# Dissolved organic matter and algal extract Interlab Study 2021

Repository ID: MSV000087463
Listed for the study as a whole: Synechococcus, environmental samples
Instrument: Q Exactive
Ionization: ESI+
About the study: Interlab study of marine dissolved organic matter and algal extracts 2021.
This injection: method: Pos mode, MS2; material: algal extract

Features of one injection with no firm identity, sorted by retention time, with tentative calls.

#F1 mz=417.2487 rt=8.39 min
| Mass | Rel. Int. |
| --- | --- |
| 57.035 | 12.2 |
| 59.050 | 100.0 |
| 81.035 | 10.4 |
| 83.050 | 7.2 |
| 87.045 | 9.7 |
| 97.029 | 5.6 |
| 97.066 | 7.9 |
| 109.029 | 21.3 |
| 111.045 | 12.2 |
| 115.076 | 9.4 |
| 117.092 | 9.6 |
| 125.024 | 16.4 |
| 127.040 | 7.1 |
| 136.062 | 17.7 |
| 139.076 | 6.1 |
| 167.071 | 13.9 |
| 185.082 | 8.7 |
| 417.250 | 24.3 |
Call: Main product ions: 167.071 C9H11O3+, 125.024 C6H5O3+, 109.029 C6H5O2+, 59.050 C3H7O+. Best ion formula, uncertain: C21H37O8+.

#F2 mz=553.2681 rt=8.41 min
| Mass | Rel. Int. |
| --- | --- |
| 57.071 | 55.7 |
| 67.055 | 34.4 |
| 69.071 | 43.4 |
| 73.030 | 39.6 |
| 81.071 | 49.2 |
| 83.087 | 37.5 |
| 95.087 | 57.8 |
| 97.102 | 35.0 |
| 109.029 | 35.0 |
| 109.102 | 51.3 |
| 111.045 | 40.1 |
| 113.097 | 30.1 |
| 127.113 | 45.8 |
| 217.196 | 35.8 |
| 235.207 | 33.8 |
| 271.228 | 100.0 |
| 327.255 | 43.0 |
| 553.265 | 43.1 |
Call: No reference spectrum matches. Formula: undetermined. Low-mass fragments fit 109.102 C8H13+, 95.087 C7H11+, 81.071 C6H9+.

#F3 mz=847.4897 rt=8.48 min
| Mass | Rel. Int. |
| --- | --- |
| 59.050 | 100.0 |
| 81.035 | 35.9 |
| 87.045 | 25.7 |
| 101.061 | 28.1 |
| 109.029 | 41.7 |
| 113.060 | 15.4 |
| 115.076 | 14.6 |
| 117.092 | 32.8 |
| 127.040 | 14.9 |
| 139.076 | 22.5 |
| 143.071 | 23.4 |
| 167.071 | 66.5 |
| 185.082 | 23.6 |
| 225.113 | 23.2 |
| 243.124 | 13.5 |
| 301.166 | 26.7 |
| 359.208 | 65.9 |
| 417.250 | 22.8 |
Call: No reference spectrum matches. Formula: undetermined. Low-mass fragments fit 117.092 C6H13O2+, 109.029 C6H5O2+, 81.035 C5H5O+.

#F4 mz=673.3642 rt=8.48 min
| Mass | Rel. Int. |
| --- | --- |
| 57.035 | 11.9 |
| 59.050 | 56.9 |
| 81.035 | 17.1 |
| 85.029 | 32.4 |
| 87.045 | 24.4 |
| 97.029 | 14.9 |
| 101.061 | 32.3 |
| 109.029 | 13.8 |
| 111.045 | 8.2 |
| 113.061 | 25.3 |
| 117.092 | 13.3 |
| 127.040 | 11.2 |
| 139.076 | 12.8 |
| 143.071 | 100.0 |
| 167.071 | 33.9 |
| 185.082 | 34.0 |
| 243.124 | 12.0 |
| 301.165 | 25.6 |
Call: Fragment formulas: 185.082 C9H13O4+, 143.071 C7H11O3+, 59.050 C3H7O+. Best ion formula, uncertain: C30H57O16+.

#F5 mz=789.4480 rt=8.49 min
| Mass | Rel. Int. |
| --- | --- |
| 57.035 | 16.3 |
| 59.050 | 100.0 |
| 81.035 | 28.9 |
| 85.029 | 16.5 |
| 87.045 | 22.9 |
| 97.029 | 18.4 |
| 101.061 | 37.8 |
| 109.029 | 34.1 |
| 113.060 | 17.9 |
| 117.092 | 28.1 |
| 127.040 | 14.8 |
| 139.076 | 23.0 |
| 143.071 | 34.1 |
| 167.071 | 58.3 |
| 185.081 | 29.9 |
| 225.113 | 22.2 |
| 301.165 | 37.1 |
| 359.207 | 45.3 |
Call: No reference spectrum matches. Formula: undetermined. Low-mass fragments fit 109.029 C6H5O2+, 101.061 C5H9O2+, 81.035 C5H5O+.

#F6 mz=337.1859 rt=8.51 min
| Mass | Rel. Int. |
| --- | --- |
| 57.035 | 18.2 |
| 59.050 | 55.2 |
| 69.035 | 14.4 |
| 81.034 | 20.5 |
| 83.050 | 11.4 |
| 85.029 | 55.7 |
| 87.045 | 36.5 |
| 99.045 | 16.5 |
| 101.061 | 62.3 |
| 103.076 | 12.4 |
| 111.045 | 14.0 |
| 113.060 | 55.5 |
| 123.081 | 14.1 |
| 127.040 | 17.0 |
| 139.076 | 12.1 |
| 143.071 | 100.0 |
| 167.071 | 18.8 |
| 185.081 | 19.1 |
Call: Likely formula C15H28O8 ([M+H]+, ion C15H29O8+). A better scan would help confirm this.

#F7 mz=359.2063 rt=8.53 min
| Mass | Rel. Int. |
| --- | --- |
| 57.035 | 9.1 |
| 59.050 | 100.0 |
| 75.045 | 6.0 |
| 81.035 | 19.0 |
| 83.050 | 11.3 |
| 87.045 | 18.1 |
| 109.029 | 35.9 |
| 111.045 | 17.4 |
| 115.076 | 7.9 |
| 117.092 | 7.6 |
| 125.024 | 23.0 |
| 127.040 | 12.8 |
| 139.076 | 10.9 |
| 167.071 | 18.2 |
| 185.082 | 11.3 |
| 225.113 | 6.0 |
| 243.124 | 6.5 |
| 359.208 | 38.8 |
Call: Fragment formulas: 167.071 C9H11O3+, 125.024 C6H5O3+, 109.029 C6H5O2+, 87.045 C4H7O2+, 81.035 C5H5O+, 59.050 C3H7O+. Likely formula C18H30O7 ([M+H]+, ion C18H31O7+).

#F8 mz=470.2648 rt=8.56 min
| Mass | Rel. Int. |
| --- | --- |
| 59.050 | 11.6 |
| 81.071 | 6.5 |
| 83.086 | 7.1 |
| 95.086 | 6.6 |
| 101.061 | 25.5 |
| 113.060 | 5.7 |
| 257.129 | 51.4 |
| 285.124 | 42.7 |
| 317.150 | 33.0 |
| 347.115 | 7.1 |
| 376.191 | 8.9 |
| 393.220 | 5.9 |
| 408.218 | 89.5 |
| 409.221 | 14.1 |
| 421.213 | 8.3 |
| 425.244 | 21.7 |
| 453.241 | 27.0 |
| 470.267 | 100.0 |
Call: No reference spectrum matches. Formula: undetermined. Mass differences fit NH3 to 453.241. Low-mass fragments fit 101.061 C5H9O2+, 95.086 C7H11+, 83.086 C6H11+.
